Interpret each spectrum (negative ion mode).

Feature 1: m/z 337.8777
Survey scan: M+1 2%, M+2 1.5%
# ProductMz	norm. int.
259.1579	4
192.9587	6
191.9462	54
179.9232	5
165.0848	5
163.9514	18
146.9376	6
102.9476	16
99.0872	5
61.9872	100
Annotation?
Likely inorganic or metal-containing ion. Estimated probability 0.80. RT = 2.8 min CE 30.

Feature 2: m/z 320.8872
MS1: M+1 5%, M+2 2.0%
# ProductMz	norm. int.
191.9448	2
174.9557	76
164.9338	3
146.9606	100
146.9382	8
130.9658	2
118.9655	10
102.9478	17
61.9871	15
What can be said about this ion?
Likely inorganic or metal-containing ion. Estimated probability 0.80. RT = 6.9 min CE 30.

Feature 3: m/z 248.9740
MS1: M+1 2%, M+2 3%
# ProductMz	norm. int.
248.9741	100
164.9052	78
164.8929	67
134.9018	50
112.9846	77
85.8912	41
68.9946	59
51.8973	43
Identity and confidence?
Likely inorganic or metal-containing ion. Estimated probability 0.65. RT = 9.0 min CE 30.

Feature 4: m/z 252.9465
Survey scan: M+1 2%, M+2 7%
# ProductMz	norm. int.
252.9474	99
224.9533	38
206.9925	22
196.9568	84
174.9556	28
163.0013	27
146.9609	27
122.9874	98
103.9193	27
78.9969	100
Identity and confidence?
Likely inorganic or metal-containing ion. Estimated probability 0.80. RT = 2.0 min CE 30.

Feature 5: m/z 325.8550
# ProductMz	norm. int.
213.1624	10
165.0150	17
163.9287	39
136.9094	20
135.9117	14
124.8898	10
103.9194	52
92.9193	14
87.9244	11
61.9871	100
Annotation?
Likely inorganic or metal-containing ion. Estimated probability 0.80. RT = 4.5 min CE 30.

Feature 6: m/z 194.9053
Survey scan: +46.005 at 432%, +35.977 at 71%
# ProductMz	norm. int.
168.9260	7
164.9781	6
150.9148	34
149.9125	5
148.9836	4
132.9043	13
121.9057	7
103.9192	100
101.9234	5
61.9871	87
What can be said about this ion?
Likely inorganic or metal-containing ion. Estimated probability 0.80. RT = 5.6 min CE 30.

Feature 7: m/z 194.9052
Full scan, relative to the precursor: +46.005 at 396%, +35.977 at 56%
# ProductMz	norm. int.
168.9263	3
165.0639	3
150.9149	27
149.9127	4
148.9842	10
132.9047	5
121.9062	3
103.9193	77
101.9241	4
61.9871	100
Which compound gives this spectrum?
Likely inorganic or metal-containing ion. Estimated probability 0.80. RT = 3.1 min CE 30.

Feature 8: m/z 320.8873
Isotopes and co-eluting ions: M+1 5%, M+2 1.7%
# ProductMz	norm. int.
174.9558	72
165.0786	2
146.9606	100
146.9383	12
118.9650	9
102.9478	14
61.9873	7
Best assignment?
Likely inorganic or metal-containing ion. Estimated probability 0.80. RT = 2.0 min CE 30.

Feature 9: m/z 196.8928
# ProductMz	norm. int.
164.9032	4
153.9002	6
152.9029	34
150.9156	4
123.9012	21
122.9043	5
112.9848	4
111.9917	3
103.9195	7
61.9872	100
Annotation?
Likely inorganic or metal-containing ion. Estimated probability 0.80. RT = 8.1 min CE 30.

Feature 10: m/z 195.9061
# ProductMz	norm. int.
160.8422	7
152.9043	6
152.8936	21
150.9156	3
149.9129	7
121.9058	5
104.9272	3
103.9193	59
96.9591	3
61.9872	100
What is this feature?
Likely inorganic or metal-containing ion. Estimated probability 0.80. The spectrum may be mixed. RT = 1.8 min CE 30.

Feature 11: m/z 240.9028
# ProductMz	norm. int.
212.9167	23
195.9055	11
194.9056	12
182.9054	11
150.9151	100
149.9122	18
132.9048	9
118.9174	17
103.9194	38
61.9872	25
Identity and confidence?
Likely inorganic or metal-containing ion. Estimated probability 0.80. The spectrum may be mixed. RT = 6.8 min CE 30.

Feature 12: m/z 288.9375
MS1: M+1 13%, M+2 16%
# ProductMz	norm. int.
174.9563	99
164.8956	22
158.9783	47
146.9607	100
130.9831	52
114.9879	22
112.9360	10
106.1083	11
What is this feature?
Likely inorganic or metal-containing ion. Estimated probability 0.80. RT = 8.3 min CE 30.

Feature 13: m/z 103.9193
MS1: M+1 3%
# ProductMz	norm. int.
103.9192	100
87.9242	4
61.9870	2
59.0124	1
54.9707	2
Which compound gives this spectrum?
Likely inorganic or metal-containing ion. Estimated probability 0.65. RT = 2.5 min CE 30.

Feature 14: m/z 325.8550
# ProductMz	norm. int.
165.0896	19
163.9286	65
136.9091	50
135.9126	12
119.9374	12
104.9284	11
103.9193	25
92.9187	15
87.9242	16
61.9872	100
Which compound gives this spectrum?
Likely inorganic or metal-containing ion. Estimated probability 0.80. RT = 2.5 min CE 30.

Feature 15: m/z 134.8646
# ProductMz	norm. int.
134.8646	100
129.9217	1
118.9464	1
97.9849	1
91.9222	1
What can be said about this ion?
Likely inorganic or metal-containing ion. Estimated probability 0.65. RT = 7.7 min CE 30.

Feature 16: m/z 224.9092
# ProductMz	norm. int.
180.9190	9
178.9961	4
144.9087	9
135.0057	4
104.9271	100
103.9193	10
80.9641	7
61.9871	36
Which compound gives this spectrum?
Likely inorganic or metal-containing ion. Estimated probability 0.80. RT = 1.8 min CE 30.

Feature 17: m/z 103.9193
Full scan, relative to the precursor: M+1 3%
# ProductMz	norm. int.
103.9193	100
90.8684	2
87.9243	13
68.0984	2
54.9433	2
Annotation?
Likely inorganic or metal-containing ion. Estimated probability 0.65. RT = 3.1 min CE 30.

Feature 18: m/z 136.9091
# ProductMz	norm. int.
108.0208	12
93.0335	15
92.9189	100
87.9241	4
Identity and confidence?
Neutral losses: CO2 to 92.9189. No confident formula. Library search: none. RT = 4.6 min CE 30.

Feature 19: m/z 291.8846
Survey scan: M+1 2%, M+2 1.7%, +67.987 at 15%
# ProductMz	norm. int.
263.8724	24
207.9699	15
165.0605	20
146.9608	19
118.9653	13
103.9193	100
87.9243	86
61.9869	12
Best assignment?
Likely inorganic or metal-containing ion. Estimated probability 0.80. RT = 1.4 min CE 30.

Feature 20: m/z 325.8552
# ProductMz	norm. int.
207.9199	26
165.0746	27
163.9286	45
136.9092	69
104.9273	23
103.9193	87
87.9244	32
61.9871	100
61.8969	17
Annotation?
Likely inorganic or metal-containing ion. Estimated probability 0.80. RT = 1.8 min CE 30.

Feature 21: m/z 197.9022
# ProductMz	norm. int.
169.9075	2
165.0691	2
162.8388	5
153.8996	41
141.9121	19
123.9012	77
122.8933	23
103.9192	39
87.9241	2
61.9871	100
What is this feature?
Likely inorganic or metal-containing ion. Estimated probability 0.80. The spectrum may be mixed. RT = 1.8 min CE 30.

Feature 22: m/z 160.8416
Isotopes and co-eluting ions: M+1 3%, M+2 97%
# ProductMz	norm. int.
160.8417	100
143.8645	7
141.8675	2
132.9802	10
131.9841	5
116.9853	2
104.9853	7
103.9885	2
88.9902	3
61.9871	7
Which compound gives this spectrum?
Likely inorganic or metal-containing ion. Estimated probability 0.80. RT = 6.6 min CE 30.

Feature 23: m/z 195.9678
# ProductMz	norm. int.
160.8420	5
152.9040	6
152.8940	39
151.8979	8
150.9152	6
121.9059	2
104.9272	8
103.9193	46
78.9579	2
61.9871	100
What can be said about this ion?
Likely inorganic or metal-containing ion. Estimated probability 0.80. The spectrum may be mixed. RT = 1.5 min CE 30.

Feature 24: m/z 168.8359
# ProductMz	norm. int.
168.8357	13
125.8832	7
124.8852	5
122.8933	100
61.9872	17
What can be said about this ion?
Likely inorganic or metal-containing ion. Estimated probability 0.80. The spectrum may be mixed. RT = 7.5 min CE 30.

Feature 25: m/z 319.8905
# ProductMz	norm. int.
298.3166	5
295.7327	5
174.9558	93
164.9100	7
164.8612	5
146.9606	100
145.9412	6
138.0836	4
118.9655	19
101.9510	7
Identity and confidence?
Likely inorganic or metal-containing ion. Estimated probability 0.80. RT = 7.6 min CE 30.

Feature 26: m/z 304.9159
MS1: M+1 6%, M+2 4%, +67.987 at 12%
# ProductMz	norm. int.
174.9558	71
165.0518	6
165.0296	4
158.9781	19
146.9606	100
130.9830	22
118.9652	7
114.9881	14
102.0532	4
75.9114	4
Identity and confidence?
Likely inorganic or metal-containing ion. Estimated probability 0.80. RT = 1.4 min CE 30.

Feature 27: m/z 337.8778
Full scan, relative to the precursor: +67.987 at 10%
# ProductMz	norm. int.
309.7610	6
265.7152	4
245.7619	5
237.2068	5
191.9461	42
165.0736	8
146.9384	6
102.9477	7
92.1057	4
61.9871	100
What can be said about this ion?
Likely inorganic or metal-containing ion. Estimated probability 0.80. RT = 2.2 min CE 30.

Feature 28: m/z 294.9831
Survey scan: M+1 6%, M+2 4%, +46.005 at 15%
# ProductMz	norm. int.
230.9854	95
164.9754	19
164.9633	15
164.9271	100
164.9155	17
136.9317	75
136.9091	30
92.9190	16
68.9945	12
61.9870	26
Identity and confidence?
Likely inorganic or metal-containing ion. Estimated probability 0.65. RT = 5.5 min CE 30.

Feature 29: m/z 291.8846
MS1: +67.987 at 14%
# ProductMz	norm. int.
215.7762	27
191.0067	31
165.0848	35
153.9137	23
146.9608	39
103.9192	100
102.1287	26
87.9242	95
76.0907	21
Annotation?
Likely inorganic or metal-containing ion. Estimated probability 0.65. RT = 2.0 min CE 30.

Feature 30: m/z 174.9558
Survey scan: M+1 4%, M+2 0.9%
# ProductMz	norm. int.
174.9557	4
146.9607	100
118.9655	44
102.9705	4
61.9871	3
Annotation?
Likely inorganic or metal-containing ion. Estimated probability 0.80. RT = 2.0 min CE 30.

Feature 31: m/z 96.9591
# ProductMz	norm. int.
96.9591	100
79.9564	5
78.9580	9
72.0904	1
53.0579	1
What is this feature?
Likely inorganic or metal-containing ion. Estimated probability 0.65. RT = 5.9 min CE 30.

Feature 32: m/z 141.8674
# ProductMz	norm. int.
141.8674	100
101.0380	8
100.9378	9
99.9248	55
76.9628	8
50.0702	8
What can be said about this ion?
Likely inorganic or metal-containing ion. Estimated probability 0.65. RT = 8.3 min CE 30.

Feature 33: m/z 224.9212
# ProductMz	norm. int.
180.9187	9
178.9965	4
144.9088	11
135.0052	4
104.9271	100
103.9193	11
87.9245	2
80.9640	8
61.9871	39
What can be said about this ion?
Likely inorganic or metal-containing ion. Estimated probability 0.80. The spectrum may be mixed. RT = 1.7 min CE 30.

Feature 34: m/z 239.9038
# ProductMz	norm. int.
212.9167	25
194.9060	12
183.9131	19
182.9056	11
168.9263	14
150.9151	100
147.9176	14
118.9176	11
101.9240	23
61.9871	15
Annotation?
Likely inorganic or metal-containing ion. Estimated probability 0.80. RT = 4.0 min CE 30.

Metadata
MS platform: Thermo Q Exactive Orbitrap
Preparation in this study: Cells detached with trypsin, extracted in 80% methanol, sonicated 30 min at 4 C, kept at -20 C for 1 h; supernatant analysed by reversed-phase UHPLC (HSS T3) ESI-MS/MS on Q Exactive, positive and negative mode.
This injection: method: negative mode, reversed phase; run type: pooled QC; chromatography: Reversed phase; Acquity UPLC HSS T3 (150 x 2.1mm,1.8um); material: Cultured cells
Study: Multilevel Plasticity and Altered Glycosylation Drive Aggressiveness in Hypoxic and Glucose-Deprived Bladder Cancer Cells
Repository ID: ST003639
